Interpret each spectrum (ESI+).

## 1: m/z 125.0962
'95.076': 46, '97.101': 173 C7H13+ (loss of CO), '98.105': 56, '105.073': 37, '107.071': 60, '107.086': 144 C8H11+ (loss of H2O), '125.096': 1000 C8H13O+ precursor
Assignment: Ion C8H13O+, likely [M+H]+ of C8H12O; structure open. This scan alone may not settle the call. Confidence 0.75. RT = 2.7 min.
Candidates for C8H12O [M+H]+, with the chance of each: 3,4,4-Trimethyl-2-cyclopenten-1-one, CC1=CC(=O)CC1(C)C: 0.08 | 3,4,5-trimethyl-2-cyclopenten-1-one, CC1=CC(=O)C(C)C1C: 0.05 | 2,6-dimethylcyclohex-2-en-1-one, CC1=CCCC(C)C1=O: 0.03 | not listed: 0.84

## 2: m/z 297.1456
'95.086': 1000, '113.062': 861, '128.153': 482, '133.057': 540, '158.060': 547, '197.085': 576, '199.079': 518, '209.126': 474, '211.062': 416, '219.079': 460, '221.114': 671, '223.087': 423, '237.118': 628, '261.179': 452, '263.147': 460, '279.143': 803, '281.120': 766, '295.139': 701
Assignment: Tentative composition C19H21O3+. This scan alone may not settle the call. Some main peaks are unassigned, so the spectrum may be mixed. RT = 2.9 min

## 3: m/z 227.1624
'95.080': 72, '101.055': 73, '117.078': 103, '121.032': 128, '121.072': 76, '123.079': 109 C8H11O+ (loss of C5H12O2), '151.107': 100, '163.143': 73, '165.052': 521, '167.092': 100, '190.137': 74, '191.142': 122 C13H19O+ (loss of 2 H2O), '209.106': 89, '209.153': 1000 C13H21O2+ (loss of H2O), '209.259': 71, '210.129': 103, '210.192': 76, '227.163': 116 C13H23O3+ precursor
Assignment: The ion is C13H23O3+. This scan alone may not settle the call. Confidence 0.96. RT = 2.8 min

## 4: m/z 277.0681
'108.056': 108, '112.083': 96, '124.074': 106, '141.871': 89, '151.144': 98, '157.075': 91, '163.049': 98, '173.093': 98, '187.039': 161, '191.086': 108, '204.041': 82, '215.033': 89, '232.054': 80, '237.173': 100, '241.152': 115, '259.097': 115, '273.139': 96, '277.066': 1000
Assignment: Tentative composition C12H14NaO6+. This ion alone may not settle the call. RT = 2.7 min

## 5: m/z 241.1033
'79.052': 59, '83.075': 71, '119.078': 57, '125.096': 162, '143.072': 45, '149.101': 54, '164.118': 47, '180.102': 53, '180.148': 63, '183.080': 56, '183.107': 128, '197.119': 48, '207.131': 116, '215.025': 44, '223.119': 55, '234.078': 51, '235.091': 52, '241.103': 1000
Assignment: The ion is C10H18NaO5+. This ion alone may not settle the call. RT = 2.8 min

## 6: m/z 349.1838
'83.044': 69, '121.065': 69 C8H9O+, '155.099': 63, '157.089': 318, '158.077': 69, '165.117': 56, '167.069': 68 C9H11O3+ (loss of C7H18O5), '175.050': 57, '175.097': 1000 C8H15O4+ (loss of C8H14O4), '176.101': 98, '219.061': 51, '222.105': 76, '295.190': 69, '313.216': 52, '314.118': 72, '331.117': 63, '333.164': 56, '347.103': 100
Assignment: Tentative composition C16H29O8+. This ion alone may not settle the call. Confidence 0.86. RT = 2.6 min

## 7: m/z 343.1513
'105.034': 163 C7H5O+, '106.028': 30, '123.081': 36, '143.107': 34, '163.076': 1000 C10H11O2+ (loss of C10H12O3), '164.079': 58, '181.052': 135, '183.097': 159, '184.101': 42, '185.067': 31, '199.167': 37, '251.038': 30, '261.153': 39, '265.128': 30, '305.133': 38, '309.122': 40, '341.154': 77, '341.197': 48
Assignment: Tentatively Di(propylene glycol) dibenzoate, CC(COCC(C)OC(=O)c1ccccc1)OC(=O)c1ccccc1 (C20H22O5, [M+H]+). Confidence 0.52. RT = 2.7 min.
Candidates for C20H22O5 [M+H]+, with the chance of each: Di(propylene glycol) dibenzoate, CC(COCC(C)OC(=O)c1ccccc1)OC(=O)c1ccccc1: 0.52 | 2-(2-benzoyloxypropoxy)propyl benzoate, CC(COC(=O)c1ccccc1)OCC(C)OC(=O)c1ccccc1: 0.05 | 3-(3-benzoyloxypropoxy)propyl benzoate, O=C(OCCCOCCCOC(=O)c1ccccc1)c1ccccc1: 0.04 | not listed: 0.39

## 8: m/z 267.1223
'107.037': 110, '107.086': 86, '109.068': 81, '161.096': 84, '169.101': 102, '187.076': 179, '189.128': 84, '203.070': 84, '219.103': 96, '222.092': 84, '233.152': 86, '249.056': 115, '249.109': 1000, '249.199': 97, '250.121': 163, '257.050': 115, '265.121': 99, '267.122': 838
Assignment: Tentative composition C14H19O5+. This scan alone may not settle the call. RT = 2.7 min

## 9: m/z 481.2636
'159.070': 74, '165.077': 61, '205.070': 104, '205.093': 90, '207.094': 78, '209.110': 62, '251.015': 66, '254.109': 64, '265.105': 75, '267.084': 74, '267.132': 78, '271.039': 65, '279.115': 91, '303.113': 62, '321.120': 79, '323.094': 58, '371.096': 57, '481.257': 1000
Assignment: Tentative composition C20H42NaO11+. This ion alone may not settle the call. RT = 2.7 min

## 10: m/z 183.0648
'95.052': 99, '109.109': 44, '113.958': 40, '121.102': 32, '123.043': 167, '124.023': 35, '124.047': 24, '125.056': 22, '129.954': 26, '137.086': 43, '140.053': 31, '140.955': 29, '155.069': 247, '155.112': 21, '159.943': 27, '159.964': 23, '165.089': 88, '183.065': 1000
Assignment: Ion C9H11O4+, likely [M+H]+ of C9H10O4; structure open. RT = 2.6 min

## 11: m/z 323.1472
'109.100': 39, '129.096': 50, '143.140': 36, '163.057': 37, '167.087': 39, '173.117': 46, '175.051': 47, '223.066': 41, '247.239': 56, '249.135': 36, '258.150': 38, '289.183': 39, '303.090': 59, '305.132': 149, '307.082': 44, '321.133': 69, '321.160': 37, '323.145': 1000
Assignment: Tentative composition C15H24NaO6+. This spectrum alone may not be enough to confirm it. RT = 2.8 min

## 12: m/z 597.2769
'147.059': 90, '193.124': 77 C12H17O2+, '217.124': 226 C14H17O2+, '218.131': 77, '235.099': 75 C13H15O4+, '235.132': 238 C14H19O3+, '253.070': 83 C12H13O6+, '253.145': 424 C14H21O4+, '254.146': 120, '271.152': 299 C14H23O5+, '281.135': 120 C22H17+, '283.151': 276 C22H19+, '284.144': 103, '289.163': 1000 C14H25O6+, '290.147': 80, '337.102': 233, '338.107': 85, '353.177': 97 C15H29O9+
Assignment: Ion C26H45O15+, likely [M+H]+ of C26H44O15; structure open. Confidence 0.87. RT = 2.8 min

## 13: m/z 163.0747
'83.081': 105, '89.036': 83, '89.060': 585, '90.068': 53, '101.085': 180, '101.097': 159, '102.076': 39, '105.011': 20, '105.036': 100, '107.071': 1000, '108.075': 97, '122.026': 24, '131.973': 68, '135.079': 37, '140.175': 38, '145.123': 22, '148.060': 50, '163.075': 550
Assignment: Tentative composition C10H11O2+. RT = 2.9 min

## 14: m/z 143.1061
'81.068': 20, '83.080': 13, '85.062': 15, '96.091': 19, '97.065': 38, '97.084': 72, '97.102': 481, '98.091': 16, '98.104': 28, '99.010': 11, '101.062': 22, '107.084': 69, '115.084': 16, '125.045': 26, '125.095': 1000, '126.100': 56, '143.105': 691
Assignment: Neutral losses: H2O to 125.095. Tentative formulas, best first: C8H15O2+ 0.92. The first would be C8H14O2 as [M+H]+. Assuming C8H15O2+: fragments: 125.095 C8H13O+, 107.084 C8H11+, 97.102 C7H13+. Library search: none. RT = 2.7 min

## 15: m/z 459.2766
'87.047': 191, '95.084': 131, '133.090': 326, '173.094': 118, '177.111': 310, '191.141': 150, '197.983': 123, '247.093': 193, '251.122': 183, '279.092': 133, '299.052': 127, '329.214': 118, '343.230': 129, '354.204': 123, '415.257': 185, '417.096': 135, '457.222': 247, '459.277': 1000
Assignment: The ion is C20H43O11+. This scan alone may not settle the call. RT = 2.7 min

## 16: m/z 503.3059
'105.031': 76, '133.067': 103, '133.087': 434 C6H13O3+ (*CCOCCOCCO), '177.112': 799 C8H17O4+ (*CCOCCOCCOCCO), '181.050': 94 C9H9O4+, '195.121': 103 C8H19O5+ (*OCCOCCOCCOCCO), '207.102': 101 C12H15O3+, '221.126': 134, '231.113': 76, '233.075': 223, '261.103': 202, '265.154': 101, '267.151': 252, '291.099': 78, '398.223': 78, '416.253': 77, '483.209': 75, '503.305': 1000 C22H47O12+ precursor
Assignment: [M+H]+ of C22H46O12, probably undecaethylene glycol, OCCOCCOCCOCCOCCOCCOCCOCCOCCOCCOCCO. Likely class: Organooxygen compounds. This scan alone may not settle the call. Confidence 0.79. RT = 2.8 min.
Candidates for C22H46O12 [M+H]+, with the chance of each: undecaethylene glycol, OCCOCCOCCOCCOCCOCCOCCOCCOCCOCCOCCO: 0.79 | not listed: 0.21

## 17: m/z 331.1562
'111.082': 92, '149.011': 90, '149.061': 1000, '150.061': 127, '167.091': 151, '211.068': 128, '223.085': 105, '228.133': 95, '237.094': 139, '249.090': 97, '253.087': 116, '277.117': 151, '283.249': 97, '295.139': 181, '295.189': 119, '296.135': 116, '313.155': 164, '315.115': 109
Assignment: Tentative composition C19H23O5+. This scan alone may not settle the call. RT = 2.8 min

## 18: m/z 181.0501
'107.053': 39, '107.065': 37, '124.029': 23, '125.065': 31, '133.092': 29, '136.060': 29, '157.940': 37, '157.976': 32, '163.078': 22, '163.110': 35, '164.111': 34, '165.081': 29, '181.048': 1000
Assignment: Tentative composition C9H9O4+. This scan alone may not settle the call. RT = 2.9 min

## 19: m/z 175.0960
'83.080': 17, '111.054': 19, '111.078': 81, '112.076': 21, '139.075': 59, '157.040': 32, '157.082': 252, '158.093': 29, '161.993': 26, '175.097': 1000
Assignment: The ion is C8H15O4+. This scan alone may not settle the call. RT = 2.6 min

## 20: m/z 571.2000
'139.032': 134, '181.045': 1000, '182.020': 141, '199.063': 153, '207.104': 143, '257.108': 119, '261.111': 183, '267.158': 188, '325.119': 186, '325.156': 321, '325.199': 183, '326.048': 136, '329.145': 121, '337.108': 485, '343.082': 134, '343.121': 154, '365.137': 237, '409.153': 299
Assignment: The ion is C26H35O14+. This scan alone may not settle the call. Some main peaks are unassigned, so the spectrum may be mixed. RT = 2.7 min

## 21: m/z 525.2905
'123.046': 64, '177.096': 66, '189.094': 52, '211.154': 49, '250.075': 49, '251.128': 95, '265.063': 50, '265.091': 51, '265.142': 69, '267.157': 166, '271.098': 47, '281.131': 120, '283.143': 338, '291.120': 49, '295.141': 50 C12H23O8+, '337.103': 86, '365.143': 57 C13H26NaO10+ (loss of C9H20O2), '525.294': 1000 C22H46NaO12+ precursor
Assignment: Tentatively undecaethylene glycol, OCCOCCOCCOCCOCCOCCOCCOCCOCCOCCOCCO (C22H46O12, [M+Na]+). This ion alone may not settle the call. Confidence 0.69. RT = 2.8 min

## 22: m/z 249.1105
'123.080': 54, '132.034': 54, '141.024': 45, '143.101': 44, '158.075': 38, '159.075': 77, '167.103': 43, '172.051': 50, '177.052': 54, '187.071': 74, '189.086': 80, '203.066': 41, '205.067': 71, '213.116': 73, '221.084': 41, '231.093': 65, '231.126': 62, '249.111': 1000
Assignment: Tentative composition C14H17O4+. This scan alone may not settle the call. RT = 2.7 min

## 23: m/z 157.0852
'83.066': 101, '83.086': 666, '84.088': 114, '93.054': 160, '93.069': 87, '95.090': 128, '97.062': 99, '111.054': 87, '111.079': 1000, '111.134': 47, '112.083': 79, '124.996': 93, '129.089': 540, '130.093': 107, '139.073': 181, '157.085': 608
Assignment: The ion is C8H13O3+. This scan alone may not settle the call. RT = 2.6 min

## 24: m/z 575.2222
'223.130': 89, '261.105': 386, '267.065': 92, '267.165': 177, '278.122': 92, '287.031': 97, '287.053': 102, '308.135': 94, '309.004': 92, '337.106': 1000, '338.105': 262, '339.116': 92, '365.141': 872 C22H21O5+, '366.088': 119, '366.138': 151, '367.124': 105, '417.163': 143, '431.154': 116
Assignment: Ion C31H36NaO9+, likely [M+Na]+ of C31H36O9; structure open. This scan alone may not settle the call. Confidence 0.72. RT = 2.9 min

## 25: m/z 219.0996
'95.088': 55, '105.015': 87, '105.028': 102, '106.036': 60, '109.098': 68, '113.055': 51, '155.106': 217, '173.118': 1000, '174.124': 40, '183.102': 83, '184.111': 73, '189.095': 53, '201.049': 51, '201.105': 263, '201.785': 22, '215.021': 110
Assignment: Tentative composition C13H15O3+. This scan alone may not settle the call. Some main peaks are unassigned, so the spectrum may be mixed. RT = 2.8 min

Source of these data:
Organism: Homo sapiens
MS platform: maXis
Extract: 80% methanol
Material: skin swab
Method: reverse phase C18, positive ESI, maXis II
Clinical group: deceased
Treatment: decomposition of donor body outdoors
Project: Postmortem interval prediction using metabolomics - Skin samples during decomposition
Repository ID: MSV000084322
